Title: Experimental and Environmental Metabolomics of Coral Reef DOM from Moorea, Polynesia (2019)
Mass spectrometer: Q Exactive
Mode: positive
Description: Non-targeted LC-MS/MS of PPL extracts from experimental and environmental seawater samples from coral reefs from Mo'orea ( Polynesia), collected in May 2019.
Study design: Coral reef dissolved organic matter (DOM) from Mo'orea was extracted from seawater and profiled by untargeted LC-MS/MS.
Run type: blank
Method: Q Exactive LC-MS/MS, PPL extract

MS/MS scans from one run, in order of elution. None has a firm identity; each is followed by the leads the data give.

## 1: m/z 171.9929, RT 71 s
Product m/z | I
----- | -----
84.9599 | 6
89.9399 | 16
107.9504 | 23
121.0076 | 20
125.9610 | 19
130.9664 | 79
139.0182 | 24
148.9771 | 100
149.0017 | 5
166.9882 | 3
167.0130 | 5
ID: Likely inorganic or metal-containing ion.

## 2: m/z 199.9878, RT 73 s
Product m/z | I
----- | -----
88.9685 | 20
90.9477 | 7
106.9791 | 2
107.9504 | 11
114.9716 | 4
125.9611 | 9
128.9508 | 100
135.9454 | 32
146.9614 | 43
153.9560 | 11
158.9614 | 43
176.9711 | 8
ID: Likely inorganic or metal-containing ion.

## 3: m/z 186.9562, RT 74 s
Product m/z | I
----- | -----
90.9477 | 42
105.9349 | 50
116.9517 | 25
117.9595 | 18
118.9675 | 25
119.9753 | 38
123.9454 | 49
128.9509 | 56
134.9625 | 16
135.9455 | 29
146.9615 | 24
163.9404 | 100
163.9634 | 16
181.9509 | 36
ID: Likely inorganic or metal-containing ion.

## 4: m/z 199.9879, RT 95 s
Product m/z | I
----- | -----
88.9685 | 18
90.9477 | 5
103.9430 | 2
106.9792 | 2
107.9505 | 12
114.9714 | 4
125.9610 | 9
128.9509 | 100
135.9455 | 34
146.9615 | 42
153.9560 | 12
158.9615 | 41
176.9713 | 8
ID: Likely inorganic or metal-containing ion.

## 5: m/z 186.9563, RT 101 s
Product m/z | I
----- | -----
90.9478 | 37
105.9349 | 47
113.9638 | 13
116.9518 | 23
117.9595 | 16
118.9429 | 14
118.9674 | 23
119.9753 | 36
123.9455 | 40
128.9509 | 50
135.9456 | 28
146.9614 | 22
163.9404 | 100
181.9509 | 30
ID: Likely inorganic or metal-containing ion.

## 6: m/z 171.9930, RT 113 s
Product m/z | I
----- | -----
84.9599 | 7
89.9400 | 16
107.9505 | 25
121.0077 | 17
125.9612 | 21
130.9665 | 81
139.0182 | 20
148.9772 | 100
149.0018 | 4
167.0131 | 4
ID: Likely inorganic or metal-containing ion.

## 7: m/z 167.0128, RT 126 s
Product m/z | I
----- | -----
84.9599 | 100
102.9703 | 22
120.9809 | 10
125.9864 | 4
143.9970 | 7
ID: Likely inorganic or metal-containing ion.

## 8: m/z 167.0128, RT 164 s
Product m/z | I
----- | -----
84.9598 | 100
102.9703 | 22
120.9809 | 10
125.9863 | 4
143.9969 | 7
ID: Likely inorganic or metal-containing ion.

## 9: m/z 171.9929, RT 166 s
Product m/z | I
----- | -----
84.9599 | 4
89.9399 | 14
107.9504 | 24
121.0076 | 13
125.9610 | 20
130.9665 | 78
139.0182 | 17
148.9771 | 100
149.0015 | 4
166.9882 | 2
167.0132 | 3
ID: Likely inorganic or metal-containing ion.

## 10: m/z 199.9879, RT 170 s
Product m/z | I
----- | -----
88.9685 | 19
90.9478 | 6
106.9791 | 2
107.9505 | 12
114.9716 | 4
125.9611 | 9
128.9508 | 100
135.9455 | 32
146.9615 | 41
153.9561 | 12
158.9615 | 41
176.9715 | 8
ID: Likely inorganic or metal-containing ion.

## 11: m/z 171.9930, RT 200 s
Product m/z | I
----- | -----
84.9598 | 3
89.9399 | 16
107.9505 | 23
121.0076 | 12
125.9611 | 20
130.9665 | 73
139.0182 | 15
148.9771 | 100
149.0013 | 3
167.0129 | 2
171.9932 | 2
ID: Likely inorganic or metal-containing ion.

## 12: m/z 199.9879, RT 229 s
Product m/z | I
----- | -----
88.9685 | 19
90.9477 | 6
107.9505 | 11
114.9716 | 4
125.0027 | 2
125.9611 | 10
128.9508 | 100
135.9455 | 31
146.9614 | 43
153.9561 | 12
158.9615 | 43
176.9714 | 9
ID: Likely inorganic or metal-containing ion.

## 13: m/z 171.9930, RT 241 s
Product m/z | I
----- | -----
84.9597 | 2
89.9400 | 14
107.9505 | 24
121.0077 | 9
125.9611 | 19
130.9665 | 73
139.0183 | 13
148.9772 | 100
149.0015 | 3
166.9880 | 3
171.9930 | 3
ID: Likely inorganic or metal-containing ion.

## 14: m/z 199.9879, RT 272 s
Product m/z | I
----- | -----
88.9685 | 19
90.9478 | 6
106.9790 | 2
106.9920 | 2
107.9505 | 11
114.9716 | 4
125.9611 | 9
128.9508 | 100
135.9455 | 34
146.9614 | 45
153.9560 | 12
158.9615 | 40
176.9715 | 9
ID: Likely inorganic or metal-containing ion.

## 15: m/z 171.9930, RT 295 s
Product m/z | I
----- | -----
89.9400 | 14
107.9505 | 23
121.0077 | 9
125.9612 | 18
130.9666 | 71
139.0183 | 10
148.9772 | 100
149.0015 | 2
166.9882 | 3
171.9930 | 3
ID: Likely inorganic or metal-containing ion.

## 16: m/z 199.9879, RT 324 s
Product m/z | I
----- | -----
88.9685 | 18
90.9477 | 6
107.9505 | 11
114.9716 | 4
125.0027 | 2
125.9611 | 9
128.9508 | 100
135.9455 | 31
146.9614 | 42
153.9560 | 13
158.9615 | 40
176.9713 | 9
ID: Likely inorganic or metal-containing ion.

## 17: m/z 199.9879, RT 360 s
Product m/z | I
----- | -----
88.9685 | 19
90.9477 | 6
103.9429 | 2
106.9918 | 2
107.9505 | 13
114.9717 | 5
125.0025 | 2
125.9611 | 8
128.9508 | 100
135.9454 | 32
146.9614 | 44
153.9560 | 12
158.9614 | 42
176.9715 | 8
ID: Likely inorganic or metal-containing ion.

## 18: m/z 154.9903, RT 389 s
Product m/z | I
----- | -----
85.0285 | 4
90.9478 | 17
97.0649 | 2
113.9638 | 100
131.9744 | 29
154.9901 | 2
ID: Likely iron adduct ion: FeC4H7N2O+.

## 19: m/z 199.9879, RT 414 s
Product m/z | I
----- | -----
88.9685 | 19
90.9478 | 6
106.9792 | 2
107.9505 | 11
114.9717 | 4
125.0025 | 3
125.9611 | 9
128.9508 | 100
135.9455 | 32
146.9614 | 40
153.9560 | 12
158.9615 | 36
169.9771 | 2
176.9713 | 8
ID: Likely inorganic or metal-containing ion.

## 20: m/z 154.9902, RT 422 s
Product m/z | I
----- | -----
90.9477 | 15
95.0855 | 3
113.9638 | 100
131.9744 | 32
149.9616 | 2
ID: Likely inorganic or metal-containing ion.

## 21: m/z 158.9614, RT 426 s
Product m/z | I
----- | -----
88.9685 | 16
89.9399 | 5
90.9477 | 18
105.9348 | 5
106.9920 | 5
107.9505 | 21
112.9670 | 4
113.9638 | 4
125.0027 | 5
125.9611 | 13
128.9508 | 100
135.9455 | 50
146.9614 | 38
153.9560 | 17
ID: Likely inorganic or metal-containing ion.

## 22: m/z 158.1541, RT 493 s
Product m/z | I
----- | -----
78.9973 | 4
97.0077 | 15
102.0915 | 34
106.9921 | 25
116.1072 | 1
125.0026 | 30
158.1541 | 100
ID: Ion C9H20NO+, likely [M+H]+ of C9H19NO; structure open.

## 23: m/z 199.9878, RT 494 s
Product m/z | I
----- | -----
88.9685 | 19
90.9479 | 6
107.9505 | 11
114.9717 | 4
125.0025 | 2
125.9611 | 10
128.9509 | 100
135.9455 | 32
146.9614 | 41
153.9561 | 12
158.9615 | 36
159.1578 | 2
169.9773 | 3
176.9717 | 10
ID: Likely inorganic or metal-containing ion.

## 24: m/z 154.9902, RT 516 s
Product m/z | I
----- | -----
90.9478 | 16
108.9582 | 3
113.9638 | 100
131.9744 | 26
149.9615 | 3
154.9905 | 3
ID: Likely inorganic or metal-containing ion.

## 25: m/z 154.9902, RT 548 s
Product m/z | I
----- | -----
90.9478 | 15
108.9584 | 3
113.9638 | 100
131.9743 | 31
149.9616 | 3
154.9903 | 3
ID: Likely inorganic or metal-containing ion.

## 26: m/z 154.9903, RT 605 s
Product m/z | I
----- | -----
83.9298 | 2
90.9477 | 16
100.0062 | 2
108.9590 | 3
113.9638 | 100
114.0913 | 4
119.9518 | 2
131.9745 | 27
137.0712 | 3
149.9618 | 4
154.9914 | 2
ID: Likely inorganic or metal-containing ion.

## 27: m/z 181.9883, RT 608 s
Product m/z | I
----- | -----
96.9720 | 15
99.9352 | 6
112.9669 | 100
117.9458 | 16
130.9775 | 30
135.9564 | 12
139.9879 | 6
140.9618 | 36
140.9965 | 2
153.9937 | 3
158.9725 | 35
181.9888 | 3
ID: Likely inorganic or metal-containing ion.

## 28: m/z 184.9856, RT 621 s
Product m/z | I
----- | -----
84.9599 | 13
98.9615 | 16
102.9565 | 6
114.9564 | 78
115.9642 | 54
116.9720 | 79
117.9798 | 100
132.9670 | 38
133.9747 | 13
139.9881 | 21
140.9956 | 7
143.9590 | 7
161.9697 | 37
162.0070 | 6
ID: Likely inorganic or metal-containing ion.

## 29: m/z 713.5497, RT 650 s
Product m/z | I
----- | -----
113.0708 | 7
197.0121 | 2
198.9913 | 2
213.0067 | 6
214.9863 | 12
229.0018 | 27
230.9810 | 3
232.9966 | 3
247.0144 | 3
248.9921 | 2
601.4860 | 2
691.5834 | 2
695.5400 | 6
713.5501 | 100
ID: Neutral losses: H2O to 695.5400.
